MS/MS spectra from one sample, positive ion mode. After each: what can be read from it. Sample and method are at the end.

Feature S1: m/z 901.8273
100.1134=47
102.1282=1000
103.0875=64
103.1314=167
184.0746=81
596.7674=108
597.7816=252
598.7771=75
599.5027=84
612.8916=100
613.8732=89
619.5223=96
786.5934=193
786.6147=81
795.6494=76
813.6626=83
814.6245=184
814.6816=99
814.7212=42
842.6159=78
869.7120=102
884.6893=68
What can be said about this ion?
By mass alone: 103.0875 C4H11N2O+, 102.1282 C6H16N+. Retention time: 580 s.

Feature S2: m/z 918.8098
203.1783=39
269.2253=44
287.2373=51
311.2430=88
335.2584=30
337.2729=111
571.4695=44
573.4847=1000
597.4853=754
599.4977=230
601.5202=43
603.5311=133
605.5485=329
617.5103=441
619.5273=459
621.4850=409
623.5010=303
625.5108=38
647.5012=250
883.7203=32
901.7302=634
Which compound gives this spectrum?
Best ion formula, uncertain: C57H108NO7+. Retention time: 588 s.

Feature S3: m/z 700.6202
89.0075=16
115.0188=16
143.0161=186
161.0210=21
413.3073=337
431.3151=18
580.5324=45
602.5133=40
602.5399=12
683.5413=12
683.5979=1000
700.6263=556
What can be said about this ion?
[M+NH4]+ of C42H82O4S; a weak lead is octadecyl 3-(3-octadecoxy-3-oxopropyl)sulfanylpropanoate, CCCCCCCCCCCCCCCCCCOC(=O)CCSCCC(=O)OCCCCCCCCCCCCCCCCCC or something close to it. Estimated probability 0.52. Retention time: 597 s.
Structure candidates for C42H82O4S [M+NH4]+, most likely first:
octadecyl 3-(3-octadecoxy-3-oxopropyl)sulfanylpropanoate, CCCCCCCCCCCCCCCCCCOC(=O)CCSCCC(=O)OCCCCCCCCCCCCCCCCCC (0.52)
CC(C)CCCCCCCCCCCCCCCOC(=O)CCSCCC(=O)OCCCCCCCCCCCCCCCC(C)C (0.11)
not listed (0.37)
Peak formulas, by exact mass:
m/z 143.0161 C6H7O2S+
m/z 580.5324 C36H70NO4+
m/z 683.5979 C42H83O4S+ loss of NH3
m/z 700.6263 precursor

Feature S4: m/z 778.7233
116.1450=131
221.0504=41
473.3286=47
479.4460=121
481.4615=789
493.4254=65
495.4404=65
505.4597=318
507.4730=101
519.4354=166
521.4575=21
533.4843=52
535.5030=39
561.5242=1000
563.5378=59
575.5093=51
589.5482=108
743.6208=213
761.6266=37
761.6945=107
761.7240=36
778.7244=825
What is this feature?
Best ion formula, uncertain: C49H96NO5+. Retention time: 614 s.
Peak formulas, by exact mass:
m/z 479.4460 C31H59O3+
m/z 481.4615 C31H61O3+
m/z 493.4254 C31H57O4+
m/z 495.4404 C31H59O4+
m/z 505.4597 C33H61O3+
m/z 561.5242 C37H69O3+
m/z 563.5378 C37H71O3+
m/z 778.7244 precursor

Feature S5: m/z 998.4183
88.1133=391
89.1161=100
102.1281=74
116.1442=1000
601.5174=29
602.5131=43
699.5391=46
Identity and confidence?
By mass alone: 116.1442 C7H18N+, 102.1281 C6H16N+. Retention time: 626 s.

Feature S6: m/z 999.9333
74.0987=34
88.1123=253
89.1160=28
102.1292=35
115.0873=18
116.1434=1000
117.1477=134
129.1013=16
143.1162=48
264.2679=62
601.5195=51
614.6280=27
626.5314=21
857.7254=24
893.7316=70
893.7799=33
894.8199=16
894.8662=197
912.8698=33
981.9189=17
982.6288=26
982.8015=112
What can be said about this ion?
By mass alone: 116.1434 C7H18N+, 88.1123 C5H14N+. Retention time: 626 s.

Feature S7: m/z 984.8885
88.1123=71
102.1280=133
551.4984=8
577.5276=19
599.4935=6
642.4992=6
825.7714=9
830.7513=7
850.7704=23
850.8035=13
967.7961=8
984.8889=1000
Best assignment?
Best ion formula, uncertain: C63H118NO6+. Class: Glycerolipids. Estimated probability 0.87. Retention time: 629 s.
Peak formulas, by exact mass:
m/z 825.7714 C55H101O4+
m/z 850.8035 C57H104NO3+
m/z 984.8889 precursor

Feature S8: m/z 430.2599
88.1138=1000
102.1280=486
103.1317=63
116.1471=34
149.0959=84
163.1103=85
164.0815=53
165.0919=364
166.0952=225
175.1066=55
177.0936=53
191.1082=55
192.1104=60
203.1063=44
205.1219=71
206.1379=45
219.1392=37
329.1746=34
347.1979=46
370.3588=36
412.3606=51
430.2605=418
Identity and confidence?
By mass alone: 165.0919 C10H13O2+, 102.1280 C6H16N+. Retention time: 663 s.

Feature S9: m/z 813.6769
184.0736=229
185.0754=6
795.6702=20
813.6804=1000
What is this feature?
Best ion formula, uncertain: C47H94N2O6P+. A better scan would help confirm this. Estimated probability 0.58. Retention time: 668 s.
Peak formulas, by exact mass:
m/z 184.0736 C5H15NO4P+
m/z 795.6702 C47H92N2O5P+ loss of H2O
m/z 813.6804 precursor

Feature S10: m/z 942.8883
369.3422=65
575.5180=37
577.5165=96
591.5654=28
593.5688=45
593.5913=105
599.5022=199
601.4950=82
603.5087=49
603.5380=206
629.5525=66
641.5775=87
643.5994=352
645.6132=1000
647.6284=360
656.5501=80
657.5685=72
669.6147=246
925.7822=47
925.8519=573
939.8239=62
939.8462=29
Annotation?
Best ion formula, uncertain: C61H116NO5+. This ion alone may not settle the call. Retention time: 676 s.

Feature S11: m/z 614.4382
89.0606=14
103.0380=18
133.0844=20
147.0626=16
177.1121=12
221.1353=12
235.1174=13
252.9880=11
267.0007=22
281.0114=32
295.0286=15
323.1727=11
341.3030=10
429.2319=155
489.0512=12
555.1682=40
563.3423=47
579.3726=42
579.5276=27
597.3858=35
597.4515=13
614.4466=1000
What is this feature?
By mass alone: 103.0380 C4H7O3+, 89.0606 C4H9O2+. Retention time: 691 s.

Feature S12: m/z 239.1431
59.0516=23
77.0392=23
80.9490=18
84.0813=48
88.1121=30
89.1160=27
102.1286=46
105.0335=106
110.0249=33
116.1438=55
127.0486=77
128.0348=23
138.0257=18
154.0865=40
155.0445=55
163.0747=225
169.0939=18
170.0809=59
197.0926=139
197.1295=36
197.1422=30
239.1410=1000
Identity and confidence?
By mass alone: 116.1438 C7H18N+, 102.1286 C6H16N+, 88.1121 C5H14N+, 77.0392 C6H5+. Retention time: 726 s.

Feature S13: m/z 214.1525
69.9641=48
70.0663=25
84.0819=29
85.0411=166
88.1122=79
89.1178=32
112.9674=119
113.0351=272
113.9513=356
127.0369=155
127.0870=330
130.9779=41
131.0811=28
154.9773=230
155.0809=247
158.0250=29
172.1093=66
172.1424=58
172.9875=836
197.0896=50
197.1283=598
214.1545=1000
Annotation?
By mass alone: 88.1122 C5H14N+. Retention time: 828 s.

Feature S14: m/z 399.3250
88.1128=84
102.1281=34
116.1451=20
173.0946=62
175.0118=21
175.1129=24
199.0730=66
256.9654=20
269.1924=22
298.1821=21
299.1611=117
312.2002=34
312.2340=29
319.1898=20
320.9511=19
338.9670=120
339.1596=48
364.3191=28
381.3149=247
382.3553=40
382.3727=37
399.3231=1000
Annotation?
Best ion formula, uncertain: C27H43O2+. Retention time: 846 s.

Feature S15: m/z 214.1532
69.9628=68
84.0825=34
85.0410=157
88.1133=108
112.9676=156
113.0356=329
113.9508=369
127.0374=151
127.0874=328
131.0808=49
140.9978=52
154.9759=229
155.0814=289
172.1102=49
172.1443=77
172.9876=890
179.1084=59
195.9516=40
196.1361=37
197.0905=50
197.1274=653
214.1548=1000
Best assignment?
Best ion formula, uncertain: C10H20N3O2+. The call may need more than this one scan. Retention time: 871 s.

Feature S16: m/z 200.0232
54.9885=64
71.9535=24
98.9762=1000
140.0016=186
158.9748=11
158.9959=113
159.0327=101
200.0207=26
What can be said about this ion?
Reads as calcium adduct ion (CaC6H10NO4+). Estimated probability 0.80. Retention time: 918 s.

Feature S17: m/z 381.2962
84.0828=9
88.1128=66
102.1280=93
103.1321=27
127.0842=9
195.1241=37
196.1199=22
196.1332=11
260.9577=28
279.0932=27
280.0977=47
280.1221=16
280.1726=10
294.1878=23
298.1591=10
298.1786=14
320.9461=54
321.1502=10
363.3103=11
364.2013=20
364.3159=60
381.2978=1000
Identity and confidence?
By mass alone: 102.1280 C6H16N+, 88.1128 C5H14N+. Retention time: 945 s.

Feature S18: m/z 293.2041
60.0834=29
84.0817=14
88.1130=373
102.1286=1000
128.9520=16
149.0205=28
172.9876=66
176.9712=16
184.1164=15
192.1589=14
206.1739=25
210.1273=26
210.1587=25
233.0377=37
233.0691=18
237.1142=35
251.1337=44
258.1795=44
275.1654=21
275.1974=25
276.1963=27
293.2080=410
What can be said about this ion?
Formula candidates: C17H29N2S+ (40% of fragment height). Top candidate: [M+H]+ of C17H28N2S. Assuming C17H29N2S+: fragment formulas: 102.1286 C6H16N+, 88.1130 C5H14N+. Retention time: 947 s.

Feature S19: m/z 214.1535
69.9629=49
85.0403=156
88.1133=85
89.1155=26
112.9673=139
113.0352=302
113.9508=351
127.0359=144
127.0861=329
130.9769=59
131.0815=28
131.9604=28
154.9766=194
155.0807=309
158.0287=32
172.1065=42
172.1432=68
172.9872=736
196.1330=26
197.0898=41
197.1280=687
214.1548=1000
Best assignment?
Likely formula C10H19N3O2 ([M+H]+, ion C10H20N3O2+). Estimated probability 0.83. Retention time: 981 s.
Peak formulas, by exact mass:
m/z 85.0403 C3H5N2O+
m/z 113.0352 C4H5N2O2+
m/z 127.0861 C6H11N2O+ loss of C4H9NO
m/z 155.0807 C7H11N2O2+ loss of C3H9N
m/z 172.1432 C8H18N3O+ loss of C2H2O
m/z 197.1280 C10H17N2O2+ loss of NH3
m/z 214.1548 precursor

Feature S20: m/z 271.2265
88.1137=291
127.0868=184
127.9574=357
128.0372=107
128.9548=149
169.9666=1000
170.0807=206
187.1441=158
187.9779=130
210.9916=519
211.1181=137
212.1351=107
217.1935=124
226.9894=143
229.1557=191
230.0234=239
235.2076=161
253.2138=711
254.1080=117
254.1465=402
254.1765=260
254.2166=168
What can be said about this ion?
Unassigned. Retention time: 1022 s.

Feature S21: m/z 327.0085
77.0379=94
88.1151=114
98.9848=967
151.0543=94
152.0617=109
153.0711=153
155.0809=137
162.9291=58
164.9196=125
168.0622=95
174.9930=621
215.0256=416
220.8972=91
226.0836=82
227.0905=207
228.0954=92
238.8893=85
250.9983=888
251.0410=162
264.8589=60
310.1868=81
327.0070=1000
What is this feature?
By mass alone: 77.0379 C6H5+. Retention time: 1077 s.

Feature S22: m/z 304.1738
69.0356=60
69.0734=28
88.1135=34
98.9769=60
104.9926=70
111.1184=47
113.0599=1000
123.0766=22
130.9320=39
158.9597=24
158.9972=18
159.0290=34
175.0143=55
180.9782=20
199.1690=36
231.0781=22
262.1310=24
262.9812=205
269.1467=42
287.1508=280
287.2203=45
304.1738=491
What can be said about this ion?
Best ion formula, uncertain: C14H26NO6+. A better scan would help confirm this. Estimated probability 0.69. Retention time: 1189 s.
Structure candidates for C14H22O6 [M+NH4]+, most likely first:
C=C(C)C(=O)OCCOCCOCCOC(=O)C(=C)C (0.45)
not listed (0.55)
Peak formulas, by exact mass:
m/z 113.0599 C6H9O2+
m/z 304.1738 precursor

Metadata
Organism: Homo sapiens
Study design: Postmortem serum from infants who died of Sudden Infant Death Syndrome was compared with control infants by lipidomics. Pooled plasma, experiment pool and lipid standard runs serve as quality and reference samples.
Clinical group: Sudden Infant Death Syndrome
Material: postmortem serum
Method: positive mode
Title: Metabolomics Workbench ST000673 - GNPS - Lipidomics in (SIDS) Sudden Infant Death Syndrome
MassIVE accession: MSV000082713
